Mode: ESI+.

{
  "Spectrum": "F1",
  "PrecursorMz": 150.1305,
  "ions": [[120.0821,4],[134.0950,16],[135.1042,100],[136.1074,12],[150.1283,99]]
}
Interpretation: Tentative composition C10H16N+. (p = 0.90). Elutes at 54.0 min.
Assigned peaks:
- 150.1283 precursor
- 134.0950 C9H12N+ loss of CH4
- 120.0821 C8H10N+ loss of C2H6

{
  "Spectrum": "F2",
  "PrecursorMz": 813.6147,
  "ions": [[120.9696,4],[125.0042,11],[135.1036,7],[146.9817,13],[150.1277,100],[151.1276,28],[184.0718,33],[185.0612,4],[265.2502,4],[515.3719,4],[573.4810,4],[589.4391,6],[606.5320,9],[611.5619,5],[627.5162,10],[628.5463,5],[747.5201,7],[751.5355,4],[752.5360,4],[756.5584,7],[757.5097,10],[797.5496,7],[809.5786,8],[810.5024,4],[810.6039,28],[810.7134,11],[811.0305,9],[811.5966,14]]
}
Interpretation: Tentative composition C45H86N2O8P+. Elutes at 49.0 min.
Assigned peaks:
- 756.5584 C42H79NO8P+ loss of C3H7N
- 751.5355 C42H76N2O7P+ loss of C3H10O
- 265.2502 C18H33O+
- 185.0612 C12H9O2+
- 184.0718 C5H15NO4P+
- 150.1277 C10H16N+
- 120.9696 C2H2O4P+

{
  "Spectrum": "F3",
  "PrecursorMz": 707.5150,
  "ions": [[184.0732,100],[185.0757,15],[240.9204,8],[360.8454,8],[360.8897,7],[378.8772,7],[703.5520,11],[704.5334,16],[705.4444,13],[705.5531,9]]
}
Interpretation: Tentative composition C40H72N2O6P+. (p = 0.61). Elutes at 49.5 min.
Assigned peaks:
- 184.0732 C5H15NO4P+

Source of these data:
Organism or sample type: Homo sapiens
Mass spectrometer: maXis
Study design: Metabolomics of human cystic fibrosis lung tissue samples analysed by mass spectrometry.
Material: lung tissue
Clinical group: cystic fibrosis
Method: maXis instrument
Study: CysticFibrosis LungTissue
Keywords: Cysticn Fibrosis, lung
Accession: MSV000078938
